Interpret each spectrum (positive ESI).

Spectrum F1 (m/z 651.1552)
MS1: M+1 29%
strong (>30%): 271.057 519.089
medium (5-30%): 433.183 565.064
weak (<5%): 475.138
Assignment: Ranked ion formulas (unconfirmed): C27H32NaO17+ 0.10. RT = 3186 s Collision energy 35.

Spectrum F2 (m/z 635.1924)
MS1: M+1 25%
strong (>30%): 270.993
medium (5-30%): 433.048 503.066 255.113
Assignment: Ranked ion formulas (unconfirmed): C25H35N2O17+ 0.65. If C25H35N2O17+: main product ions: 503.066 C19H19O16+, 270.993 C6H7O12+, 255.113 C15H15N2O2+. RT = 3265 s Collision energy 35.

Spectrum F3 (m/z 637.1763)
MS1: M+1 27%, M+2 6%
strong (>30%): 301.113 [C10H21O10+] 505.066
medium (5-30%): 286.087
weak (<5%): 619.190
Assignment: Best ion formula, uncertain: C29H33O16+. RT = 3187 s Collision energy 35.

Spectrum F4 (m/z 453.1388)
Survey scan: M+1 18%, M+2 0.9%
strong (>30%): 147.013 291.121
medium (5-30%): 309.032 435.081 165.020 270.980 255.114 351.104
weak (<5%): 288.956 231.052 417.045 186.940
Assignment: Ranked ion formulas (unconfirmed): C23H22FN4O3S+ 0.28. RT = 3400 s Collision energy 35.

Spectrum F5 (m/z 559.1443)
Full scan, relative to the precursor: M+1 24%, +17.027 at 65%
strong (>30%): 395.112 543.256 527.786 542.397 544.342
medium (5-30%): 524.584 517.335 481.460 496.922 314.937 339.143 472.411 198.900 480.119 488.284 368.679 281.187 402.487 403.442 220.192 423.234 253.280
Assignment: Best ion formula, uncertain: C27H27O13+. Some main peaks are unassigned, so the spectrum may be mixed. RT = 3353 s Collision energy 35.

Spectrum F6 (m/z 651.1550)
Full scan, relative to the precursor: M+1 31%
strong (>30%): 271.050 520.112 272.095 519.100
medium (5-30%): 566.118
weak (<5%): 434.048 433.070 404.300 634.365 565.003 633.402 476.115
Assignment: Ranked ion formulas (unconfirmed): C23H32N4O16P+ 0.08. RT = 3310 s Collision energy 35.

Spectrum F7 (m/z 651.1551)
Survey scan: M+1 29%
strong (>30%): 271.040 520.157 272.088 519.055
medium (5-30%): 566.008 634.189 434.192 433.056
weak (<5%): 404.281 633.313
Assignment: Ion formula C29H31O17+; adduct and structure open. This scan alone may not settle the call. RT = 3279 s Collision energy 35.

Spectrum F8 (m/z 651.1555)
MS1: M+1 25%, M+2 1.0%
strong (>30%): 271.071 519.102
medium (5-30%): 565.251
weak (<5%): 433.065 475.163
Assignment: Ion formula C29H31O17+; adduct and structure open. This scan alone may not settle the call. Some main peaks are unassigned, so the spectrum may be mixed. RT = 3267 s Collision energy 35.

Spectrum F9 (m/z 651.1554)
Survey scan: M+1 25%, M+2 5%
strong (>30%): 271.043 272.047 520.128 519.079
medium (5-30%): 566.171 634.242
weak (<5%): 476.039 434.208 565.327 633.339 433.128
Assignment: Ion formula C29H31O17+; adduct and structure open. This scan alone may not settle the call. RT = 3277 s Collision energy 35.

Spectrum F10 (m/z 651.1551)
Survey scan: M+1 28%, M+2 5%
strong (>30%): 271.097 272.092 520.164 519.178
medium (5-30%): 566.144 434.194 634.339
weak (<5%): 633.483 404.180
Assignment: Ion formula C29H31O17+; adduct and structure open. This scan alone may not settle the call. Some main peaks are unassigned, so the spectrum may be mixed. RT = 3286 s Collision energy 35.

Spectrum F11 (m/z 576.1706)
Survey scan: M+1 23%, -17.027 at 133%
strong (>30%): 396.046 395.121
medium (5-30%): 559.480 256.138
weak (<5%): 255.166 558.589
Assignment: Ranked ion formulas (unconfirmed): C19H34N3O15S+ 0.27. RT = 3415 s Collision energy 35.

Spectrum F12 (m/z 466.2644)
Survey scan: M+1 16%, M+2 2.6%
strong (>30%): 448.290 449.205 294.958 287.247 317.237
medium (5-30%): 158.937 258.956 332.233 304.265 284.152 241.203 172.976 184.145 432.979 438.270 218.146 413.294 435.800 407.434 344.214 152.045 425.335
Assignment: Mass differences fit CO to 438.270. RT = 3163 s Collision energy 35.

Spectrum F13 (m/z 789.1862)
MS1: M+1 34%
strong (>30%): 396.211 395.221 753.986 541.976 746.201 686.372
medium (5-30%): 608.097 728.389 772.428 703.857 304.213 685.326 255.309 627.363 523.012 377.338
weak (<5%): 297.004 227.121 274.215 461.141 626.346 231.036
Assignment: Best ion formula, uncertain: C36H37O20+. This scan alone may not settle the call. RT = 3414 s Collision energy 35.

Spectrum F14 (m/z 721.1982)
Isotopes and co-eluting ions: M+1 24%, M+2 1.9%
strong (>30%): 271.081 [C12H15O7+] 519.119 [C17H27O18+]
medium (5-30%): 635.139 [C32H27O14+ (CH10O4 lost)]
weak (<5%): 433.073 473.203 475.184
Assignment: Best ion formula, uncertain: C33H37O18+. RT = 3397 s Collision energy 35.

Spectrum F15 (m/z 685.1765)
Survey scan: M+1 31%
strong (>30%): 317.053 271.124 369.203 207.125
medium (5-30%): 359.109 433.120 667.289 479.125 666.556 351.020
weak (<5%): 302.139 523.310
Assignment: Ranked ion formulas (unconfirmed): C25H39N2O16P2+ 0.20. RT = 3295 s Collision energy 35.

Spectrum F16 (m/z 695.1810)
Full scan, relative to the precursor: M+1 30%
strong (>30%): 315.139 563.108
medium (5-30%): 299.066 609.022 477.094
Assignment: Ranked ion formulas (unconfirmed): C25H36N4O17P+ 0.12. RT = 3165 s Collision energy 35.

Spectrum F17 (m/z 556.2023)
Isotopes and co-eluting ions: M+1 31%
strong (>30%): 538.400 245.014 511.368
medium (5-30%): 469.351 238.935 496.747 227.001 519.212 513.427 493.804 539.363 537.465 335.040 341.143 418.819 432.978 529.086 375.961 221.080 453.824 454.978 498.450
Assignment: Best ion formula, uncertain: C25H34NO13+. Some main peaks are unassigned, so the spectrum may be mixed. RT = 3242 s Collision energy 35.

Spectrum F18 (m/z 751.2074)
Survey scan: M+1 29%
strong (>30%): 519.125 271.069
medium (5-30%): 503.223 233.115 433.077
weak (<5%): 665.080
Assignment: Ranked ion formulas (unconfirmed): C28H40N4O18P+ 0.09. RT = 3169 s Collision energy 35.

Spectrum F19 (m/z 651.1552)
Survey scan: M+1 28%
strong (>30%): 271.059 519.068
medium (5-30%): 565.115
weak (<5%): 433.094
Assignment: Ion formula C29H31O17+; adduct and structure open. This scan alone may not settle the call. RT = 3265 s Collision energy 35.

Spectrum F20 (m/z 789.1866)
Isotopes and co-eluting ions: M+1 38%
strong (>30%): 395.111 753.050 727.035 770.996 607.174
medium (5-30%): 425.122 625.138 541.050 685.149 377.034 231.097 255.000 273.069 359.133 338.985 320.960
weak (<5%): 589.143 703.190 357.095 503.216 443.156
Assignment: Best ion formula, uncertain: C36H37O20+. This scan alone may not settle the call. RT = 3407 s Collision energy 35.

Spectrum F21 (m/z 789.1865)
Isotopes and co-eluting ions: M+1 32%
strong (>30%): 395.156 [C16H27O11+] 753.062
medium (5-30%): 727.166 607.210 685.138 [C32H29O17+ (C4H8O3 lost)] 771.120 424.993 625.068 [C25H21O19+ (C11H16O lost)] 541.132 [C27H25O12+] 376.891 231.059 255.123 [C13H19O5+] 359.107 [C26H15O2+] 273.170 [C14H25O5+] 321.061 [C15H13O8+] 339.064
weak (<5%): 703.225 589.081 [C26H21O16+] 606.596
Assignment: Best ion formula, uncertain: C36H37O20+. This scan alone may not settle the call. RT = 3409 s Collision energy 35.

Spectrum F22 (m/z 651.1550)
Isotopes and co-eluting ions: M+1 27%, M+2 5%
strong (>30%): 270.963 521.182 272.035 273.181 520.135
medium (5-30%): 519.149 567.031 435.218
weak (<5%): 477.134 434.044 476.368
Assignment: Ranked ion formulas (unconfirmed): C21H37N2O17P2+ 0.14. RT = 3232 s Collision energy 35.

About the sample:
Listed for the study as a whole: Petroselinum crispum, blank sample
Mass spectrometer: LTQ-FT (Thermo Fisher Scientific)
Run details: tissue: shoot; cultivar: Paramount; treatment: greenhouse grown, 34S labeled
Project: LC-MS analysis of parsley
